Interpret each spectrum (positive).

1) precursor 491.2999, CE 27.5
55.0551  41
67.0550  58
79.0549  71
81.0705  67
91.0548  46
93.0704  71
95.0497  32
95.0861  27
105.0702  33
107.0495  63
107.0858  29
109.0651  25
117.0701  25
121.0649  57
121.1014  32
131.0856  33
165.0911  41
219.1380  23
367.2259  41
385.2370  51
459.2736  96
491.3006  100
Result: Best ion formula, uncertain: C28H43O7+.
Assigned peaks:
- 491.3006 C28H43O7+ precursor
- 459.2736 C27H39O6+ (CH4O lost)
- 385.2370 C24H33O4+ (C4H10O3 lost)
- 219.1380 C14H19O2+
- 165.0911 C10H13O2+
- 131.0856 C10H11+
- 121.1014 C9H13+
- 121.0649 C8H9O+
- 117.0701 C9H9+
- 109.0651 C7H9O+
- 107.0858 C8H11+
- 107.0495 C7H7O+
- 105.0702 C8H9+
- 95.0861 C7H11+
- 95.0497 C6H7O+
- 93.0704 C7H9+
- 91.0548 C7H7+
- 81.0705 C6H9+
- 79.0549 C6H7+
- 67.0550 C5H7+
- 55.0551 C4H7+

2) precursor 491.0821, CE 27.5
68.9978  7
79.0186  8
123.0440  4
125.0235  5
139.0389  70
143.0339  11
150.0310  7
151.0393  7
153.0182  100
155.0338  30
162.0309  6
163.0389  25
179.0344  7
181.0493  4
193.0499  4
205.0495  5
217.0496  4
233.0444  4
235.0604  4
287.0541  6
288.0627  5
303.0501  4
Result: Best ion formula, uncertain: C22H19O13+.
Assigned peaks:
- 303.0501 C15H11O7+ (C7H8O6 lost)
- 233.0444 C12H9O5+
- 217.0496 C12H9O4+
- 205.0495 C11H9O4+
- 193.0499 C10H9O4+
- 181.0493 C9H9O4+
- 179.0344 C9H7O4+
- 163.0389 C9H7O3+
- 155.0338 C7H7O4+
- 153.0182 C7H5O4+
- 151.0393 C8H7O3+
- 143.0339 C6H7O4+
- 139.0389 C7H7O3+
- 125.0235 C6H5O3+
- 79.0186 C5H3O+
- 68.9978 C3HO2+

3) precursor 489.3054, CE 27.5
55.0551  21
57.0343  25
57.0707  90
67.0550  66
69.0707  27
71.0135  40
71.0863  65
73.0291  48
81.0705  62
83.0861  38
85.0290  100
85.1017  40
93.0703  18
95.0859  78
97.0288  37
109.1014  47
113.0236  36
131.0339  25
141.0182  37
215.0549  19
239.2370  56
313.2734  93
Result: Best ion formula, uncertain: C25H45O9+.
Assigned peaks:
- 313.2734 C19H37O3+ (C6H8O6 lost)
- 239.2370 C16H31O+
- 215.0549 C9H11O6+
- 141.0182 C6H5O4+
- 131.0339 C5H7O4+
- 113.0236 C5H5O3+
- 109.1014 C8H13+
- 97.0288 C5H5O2+
- 95.0859 C7H11+
- 93.0703 C7H9+
- 85.1017 C6H13+
- 85.0290 C4H5O2+
- 83.0861 C6H11+
- 81.0705 C6H9+
- 73.0291 C3H5O2+
- 71.0863 C5H11+
- 71.0135 C3H3O2+
- 69.0707 C5H9+
- 67.0550 C5H7+
- 57.0707 C4H9+
- 57.0343 C3H5O+
- 55.0551 C4H7+

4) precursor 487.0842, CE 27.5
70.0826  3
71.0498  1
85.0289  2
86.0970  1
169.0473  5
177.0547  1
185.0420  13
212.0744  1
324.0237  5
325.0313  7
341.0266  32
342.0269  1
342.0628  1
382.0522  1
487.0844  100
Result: [M+Na]+ of C21H20O12; probably Myricitrin, CC1OC(Oc2c(-c3cc(O)c(O)c(O)c3)oc3cc(O)cc(O)c3c2=O)C(O)C(O)C1O or a near isomer. Likely class: Flavonoids.
Candidates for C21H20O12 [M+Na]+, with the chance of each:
- 0.79 Myricitrin, CC1OC(Oc2c(-c3cc(O)c(O)c(O)c3)oc3cc(O)cc(O)c3c2=O)C(O)C(O)C1O
- 0.21 something else
Assigned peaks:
- 487.0844 C21H20NaO12+ precursor
- 341.0266 C15H10NaO8+ (C6H10O4 lost)
- 325.0313 C15H10NaO7+ (C6H10O5 lost)
- 324.0237 C15H9NaO7+•
- 185.0420 C6H10NaO5+
- 169.0473 C6H10NaO4+
- 85.0289 C4H5O2+

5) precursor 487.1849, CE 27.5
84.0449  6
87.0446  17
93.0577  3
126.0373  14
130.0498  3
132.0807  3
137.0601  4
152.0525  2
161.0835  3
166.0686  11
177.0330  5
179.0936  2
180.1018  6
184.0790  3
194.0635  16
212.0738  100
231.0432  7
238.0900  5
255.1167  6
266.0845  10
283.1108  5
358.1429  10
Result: Likely formula C20H30N4O8S ([M+H]+, ion C20H31N4O8S+). Likely class: Carboxylic acids and derivatives.
Assigned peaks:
- 358.1429 C15H24N3O5S+ (C5H7NO3 lost)
- 283.1108 C13H19N2O3S+
- 266.0845 C13H16NO3S+
- 238.0900 C12H16NO2S+
- 231.0432 C8H11N2O4S+
- 212.0738 C10H14NO2S+
- 194.0635 C10H12NOS+
- 180.1018 C10H14NO2+
- 166.0686 C9H12NS+
- 126.0373 C6H8NS+
- 87.0446 C4H7O2+
- 84.0449 C4H6NO+

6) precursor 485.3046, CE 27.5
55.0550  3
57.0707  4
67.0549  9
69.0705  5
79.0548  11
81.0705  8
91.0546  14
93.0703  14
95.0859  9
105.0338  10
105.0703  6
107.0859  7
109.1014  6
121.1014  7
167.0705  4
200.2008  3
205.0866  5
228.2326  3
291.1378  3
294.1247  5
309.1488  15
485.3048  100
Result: Fragments with one fitting formula: 167.0705 C9H11O3+, 121.1014 C9H13+, 109.1014 C8H13+, 107.0859 C8H11+, 105.0703 C8H9+, 95.0859 C7H11+, 93.0703 C7H9+, 91.0546 C7H7+. Commonly read as 91.0546 (benzyl or tropylium), though other structures fit.

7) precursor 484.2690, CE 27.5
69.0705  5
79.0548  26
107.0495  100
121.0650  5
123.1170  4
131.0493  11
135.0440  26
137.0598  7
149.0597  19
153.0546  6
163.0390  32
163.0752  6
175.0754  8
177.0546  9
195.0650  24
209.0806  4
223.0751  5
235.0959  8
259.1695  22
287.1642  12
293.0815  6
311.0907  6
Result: Best ion formula, uncertain: C28H38NO6+.
Assigned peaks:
- 311.0907 C18H15O5+ (C10H23NO lost)
- 287.1642 C18H23O3+ (C10H15NO3 lost)
- 259.1695 C17H23O2+
- 235.0959 C13H15O4+
- 223.0751 C15H11O2+
- 209.0806 C11H13O4+
- 195.0650 C10H11O4+
- 177.0546 C10H9O3+
- 175.0754 C11H11O2+
- 163.0752 C10H11O2+
- 163.0390 C9H7O3+
- 153.0546 C8H9O3+
- 149.0597 C9H9O2+
- 137.0598 C8H9O2+
- 135.0440 C8H7O2+
- 131.0493 C9H7O+
- 123.1170 C9H15+
- 121.0650 C8H9O+
- 107.0495 C7H7O+
- 79.0548 C6H7+
- 69.0705 C5H9+

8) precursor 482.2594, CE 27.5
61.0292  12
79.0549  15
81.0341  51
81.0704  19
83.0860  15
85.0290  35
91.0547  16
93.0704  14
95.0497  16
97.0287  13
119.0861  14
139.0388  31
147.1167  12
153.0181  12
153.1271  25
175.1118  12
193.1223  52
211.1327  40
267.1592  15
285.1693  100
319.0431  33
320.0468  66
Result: Likely formula C21H36O11 ([M+NH4]+, ion C21H40NO11+).
Assigned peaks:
- 285.1693 C15H25O5+ (C6H15NO6 lost)
- 211.1327 C12H19O3+
- 193.1223 C12H17O2+
- 175.1118 C12H15O+
- 153.1271 C10H17O+
- 153.0181 C7H5O4+
- 147.1167 C11H15+
- 139.0388 C7H7O3+
- 119.0861 C9H11+
- 97.0287 C5H5O2+
- 95.0497 C6H7O+
- 93.0704 C7H9+
- 91.0547 C7H7+
- 85.0290 C4H5O2+
- 83.0860 C6H11+
- 81.0704 C6H9+
- 81.0341 C5H5O+
- 79.0549 C6H7+
- 61.0292 C2H5O2+

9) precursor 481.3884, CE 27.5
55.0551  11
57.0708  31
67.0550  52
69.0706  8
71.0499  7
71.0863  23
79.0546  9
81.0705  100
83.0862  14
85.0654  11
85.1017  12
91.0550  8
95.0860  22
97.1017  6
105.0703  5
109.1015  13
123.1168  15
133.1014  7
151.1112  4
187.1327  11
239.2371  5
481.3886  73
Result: Best ion formula, uncertain: C29H53O5+.
Assigned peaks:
- 481.3886 C29H53O5+ precursor
- 239.2371 C16H31O+
- 187.1327 C10H19O3+
- 133.1014 C10H13+
- 123.1168 C9H15+
- 109.1015 C8H13+
- 105.0703 C8H9+
- 97.1017 C7H13+
- 95.0860 C7H11+
- 91.0550 C7H7+
- 85.1017 C6H13+
- 85.0654 C5H9O+
- 83.0862 C6H11+
- 81.0705 C6H9+
- 79.0546 C6H7+
- 71.0863 C5H11+
- 71.0499 C4H7O+
- 69.0706 C5H9+
- 67.0550 C5H7+
- 57.0708 C4H9+
- 55.0551 C4H7+

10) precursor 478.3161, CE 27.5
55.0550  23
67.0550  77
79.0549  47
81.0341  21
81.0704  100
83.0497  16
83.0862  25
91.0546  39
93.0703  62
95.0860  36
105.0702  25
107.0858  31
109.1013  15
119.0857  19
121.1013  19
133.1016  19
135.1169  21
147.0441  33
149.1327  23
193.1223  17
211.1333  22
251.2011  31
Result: Best ion formula, uncertain: C27H44NO6+.
Assigned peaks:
- 251.2011 C16H27O2+
- 211.1333 C12H19O3+
- 193.1223 C12H17O2+
- 149.1327 C11H17+
- 147.0441 C9H7O2+
- 135.1169 C10H15+
- 133.1016 C10H13+
- 121.1013 C9H13+
- 119.0857 C9H11+
- 109.1013 C8H13+
- 107.0858 C8H11+
- 105.0702 C8H9+
- 95.0860 C7H11+
- 93.0703 C7H9+
- 91.0546 C7H7+
- 83.0862 C6H11+
- 83.0497 C5H7O+
- 81.0704 C6H9+
- 81.0341 C5H5O+
- 79.0549 C6H7+
- 67.0550 C5H7+
- 55.0550 C4H7+

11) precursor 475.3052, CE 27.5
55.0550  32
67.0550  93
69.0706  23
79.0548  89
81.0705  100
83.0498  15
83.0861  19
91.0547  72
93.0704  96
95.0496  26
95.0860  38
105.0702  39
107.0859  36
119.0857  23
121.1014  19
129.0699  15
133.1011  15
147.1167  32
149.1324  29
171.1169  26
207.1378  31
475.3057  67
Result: Best ion formula, uncertain: C28H43O6+.
Assigned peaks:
- 475.3057 C28H43O6+ precursor
- 207.1378 C13H19O2+
- 171.1169 C13H15+
- 149.1324 C11H17+
- 147.1167 C11H15+
- 133.1011 C10H13+
- 129.0699 C10H9+
- 121.1014 C9H13+
- 119.0857 C9H11+
- 107.0859 C8H11+
- 105.0702 C8H9+
- 95.0860 C7H11+
- 95.0496 C6H7O+
- 93.0704 C7H9+
- 91.0547 C7H7+
- 83.0861 C6H11+
- 83.0498 C5H7O+
- 81.0705 C6H9+
- 79.0548 C6H7+
- 69.0706 C5H9+
- 67.0550 C5H7+
- 55.0550 C4H7+

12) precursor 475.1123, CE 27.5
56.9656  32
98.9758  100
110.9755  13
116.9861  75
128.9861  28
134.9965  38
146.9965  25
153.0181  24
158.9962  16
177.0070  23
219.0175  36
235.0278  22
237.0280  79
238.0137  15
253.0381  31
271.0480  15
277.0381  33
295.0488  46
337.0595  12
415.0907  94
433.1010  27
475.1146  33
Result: Probably not a sample metabolite as such: calcium adduct ion, CaC18H27O12+.

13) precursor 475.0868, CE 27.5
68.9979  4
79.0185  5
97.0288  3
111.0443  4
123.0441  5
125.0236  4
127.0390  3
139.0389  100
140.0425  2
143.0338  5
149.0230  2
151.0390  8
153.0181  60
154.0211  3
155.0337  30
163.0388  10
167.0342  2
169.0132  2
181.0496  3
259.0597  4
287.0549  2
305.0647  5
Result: Fragments with one fitting formula: 155.0337 C7H7O4+, 143.0338 C6H7O4+, 139.0389 C7H7O3+.

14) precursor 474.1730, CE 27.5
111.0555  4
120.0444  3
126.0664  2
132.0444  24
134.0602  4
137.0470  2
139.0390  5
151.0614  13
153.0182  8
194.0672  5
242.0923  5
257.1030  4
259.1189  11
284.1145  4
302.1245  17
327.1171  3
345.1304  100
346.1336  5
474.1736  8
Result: [M+H]+ of C20H23N7O7, probably Folinic acid, Nc1nc(=O)c2c([nH]1)NCC(CNc1ccc(C(=O)NC(CCC(=O)O)C(=O)O)cc1)N2C=O.
Candidates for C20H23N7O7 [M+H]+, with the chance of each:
- 0.71 Folinic acid, Nc1nc(=O)c2c([nH]1)NCC(CNc1ccc(C(=O)NC(CCC(=O)O)C(=O)O)cc1)N2C=O
- 0.29 something else
Assigned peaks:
- 474.1736 C20H24N7O7+ precursor
- 345.1304 C15H17N6O4+ (C5H7NO3 lost)
- 284.1145 C14H14N5O2+ (C6H10N2O5 lost)
- 259.1189 C13H15N4O2+
- 242.0923 C13H12N3O2+
- 194.0672 C7H8N5O2+
- 153.0182 C7H5O4+
- 151.0614 C6H7N4O+
- 139.0390 C7H7O3+
- 134.0602 C8H8NO+
- 132.0444 C8H6NO+

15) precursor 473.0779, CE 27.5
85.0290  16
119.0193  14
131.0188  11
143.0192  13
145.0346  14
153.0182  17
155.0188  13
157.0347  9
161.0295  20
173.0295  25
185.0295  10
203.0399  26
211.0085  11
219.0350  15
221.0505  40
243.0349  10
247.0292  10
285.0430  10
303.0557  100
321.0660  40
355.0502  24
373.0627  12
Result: Not annotated.

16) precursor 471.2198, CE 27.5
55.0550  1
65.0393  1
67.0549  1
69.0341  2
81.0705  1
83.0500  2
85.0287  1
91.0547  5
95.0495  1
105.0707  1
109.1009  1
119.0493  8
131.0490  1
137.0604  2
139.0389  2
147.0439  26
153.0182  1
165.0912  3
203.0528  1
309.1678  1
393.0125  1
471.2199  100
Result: Fragments with one fitting formula: 165.0912 C10H13O2+, 139.0389 C7H7O3+, 95.0495 C6H7O+, 91.0547 C7H7+. Commonly read as 91.0547 (benzyl or tropylium), though other structures fit. Candidate ion formulas, none certain: C27H35O5S+, score 0.30; C21H36NaO10+, score 0.24.

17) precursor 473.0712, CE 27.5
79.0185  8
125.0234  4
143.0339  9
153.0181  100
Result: Best ion formula, uncertain: C22H17O12+.
Candidates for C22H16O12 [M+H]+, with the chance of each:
- 0.10 COC(=O)c1cc(OC(=O)c2cc(O)c(O)c(O)c2)ccc1OC(=O)c1cc(O)c(O)c(O)c1
- 0.06 O=C(OC1C(=O)c2c(O)cc(O)cc2OC1c1cc(O)c(O)c(O)c1)c1cc(O)c(O)c(O)c1 (in silico)
- 0.84 something else
Assigned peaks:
- 153.0181 C7H5O4+
- 143.0339 C6H7O4+
- 79.0185 C5H3O+

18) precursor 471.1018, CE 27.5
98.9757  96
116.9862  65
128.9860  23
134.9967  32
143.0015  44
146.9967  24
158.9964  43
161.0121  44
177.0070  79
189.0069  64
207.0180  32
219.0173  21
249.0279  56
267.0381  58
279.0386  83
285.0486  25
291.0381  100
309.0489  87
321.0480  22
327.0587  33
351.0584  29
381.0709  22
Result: Neutral losses: C6H10O5 to 309.0489, C6H12O6 to 291.0381, C12H20O10 to 146.9967.

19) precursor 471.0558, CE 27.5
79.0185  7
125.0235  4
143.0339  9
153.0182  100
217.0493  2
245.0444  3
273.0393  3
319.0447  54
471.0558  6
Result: Tentatively O=C(Oc1c(-c2cc(O)c(O)c(O)c2)oc2cc(O)cc(O)c2c1=O)c1cc(O)c(O)c(O)c1 or a related isomer (C22H14O12, [M+H]+). Likely class: Flavonoids.
Candidates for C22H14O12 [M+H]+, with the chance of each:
- 0.13 O=C(Oc1c(-c2cc(O)c(O)c(O)c2)oc2cc(O)cc(O)c2c1=O)c1cc(O)c(O)c(O)c1
- 0.03 O=C(Oc1cc(-c2oc3cc(O)cc(O)c3c(=O)c2O)cc(O)c1O)c1cc(O)c(O)c(O)c1 (in silico)
- 0.84 something else
Assigned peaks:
- 471.0558 C22H15O12+ precursor
- 319.0447 C15H11O8+ (C7H4O4 lost)
- 153.0182 C7H5O4+
- 143.0339 C6H7O4+
- 125.0235 C6H5O3+
- 79.0185 C5H3O+

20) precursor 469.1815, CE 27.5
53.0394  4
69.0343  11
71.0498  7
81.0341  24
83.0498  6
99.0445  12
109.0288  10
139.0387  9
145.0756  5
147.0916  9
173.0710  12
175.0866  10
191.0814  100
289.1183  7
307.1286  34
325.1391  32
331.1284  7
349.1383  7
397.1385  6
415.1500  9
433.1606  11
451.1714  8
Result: Best ion formula, uncertain: C21H29N2O10+.
Assigned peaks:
- 451.1714 C21H27N2O9+ (H2O lost)
- 433.1606 C21H25N2O8+ (2 H2O lost)
- 415.1500 C21H23N2O7+ (3 H2O lost)
- 331.1284 C17H19N2O5+ (C4H10O5 lost)
- 325.1391 C15H21N2O6+ (C6H8O4 lost)
- 307.1286 C15H19N2O5+ (C6H10O5 lost)
- 289.1183 C15H17N2O4+ (C6H12O6 lost)
- 191.0814 C10H11N2O2+
- 175.0866 C10H11N2O+
- 173.0710 C10H9N2O+
- 147.0916 C9H11N2+
- 145.0756 C9H9N2+
- 139.0387 C7H7O3+
- 109.0288 C6H5O2+
- 99.0445 C5H7O2+
- 83.0498 C5H7O+
- 81.0341 C5H5O+
- 71.0498 C4H7O+
- 69.0343 C4H5O+
- 53.0394 C4H5+

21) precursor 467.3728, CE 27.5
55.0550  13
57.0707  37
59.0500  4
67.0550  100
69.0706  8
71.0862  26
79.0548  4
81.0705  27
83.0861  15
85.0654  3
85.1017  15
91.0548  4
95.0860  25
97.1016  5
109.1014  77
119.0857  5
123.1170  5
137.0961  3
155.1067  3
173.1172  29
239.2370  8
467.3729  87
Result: Best ion formula, uncertain: C28H51O5+.
Assigned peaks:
- 467.3729 C28H51O5+ precursor
- 239.2370 C16H31O+
- 173.1172 C9H17O3+
- 123.1170 C9H15+
- 119.0857 C9H11+
- 109.1014 C8H13+
- 97.1016 C7H13+
- 95.0860 C7H11+
- 91.0548 C7H7+
- 85.1017 C6H13+
- 83.0861 C6H11+
- 81.0705 C6H9+
- 79.0548 C6H7+
- 71.0862 C5H11+
- 69.0706 C5H9+
- 67.0550 C5H7+
- 59.0500 C3H7O+
- 57.0707 C4H9+
- 55.0550 C4H7+

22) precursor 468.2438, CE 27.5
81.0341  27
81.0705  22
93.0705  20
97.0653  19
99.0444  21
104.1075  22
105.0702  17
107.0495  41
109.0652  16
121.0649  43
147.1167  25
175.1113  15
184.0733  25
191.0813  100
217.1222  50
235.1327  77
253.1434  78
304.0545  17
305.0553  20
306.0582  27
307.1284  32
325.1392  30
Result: Best ion formula, uncertain: C20H38NO11+.
Assigned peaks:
- 253.1434 C14H21O4+
- 235.1327 C14H19O3+
- 217.1222 C14H17O2+
- 184.0733 C9H12O4+•
- 175.1113 C12H15O+
- 147.1167 C11H15+
- 121.0649 C8H9O+
- 109.0652 C7H9O+
- 107.0495 C7H7O+
- 105.0702 C8H9+
- 99.0444 C5H7O2+
- 97.0653 C6H9O+
- 93.0705 C7H9+
- 81.0705 C6H9+
- 81.0341 C5H5O+

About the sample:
Study organism: Morella rubra
Mass spectrometer: Q Exactive
Project: Reference metabolome of Morella rubra, several tissues, redundant spectra removed
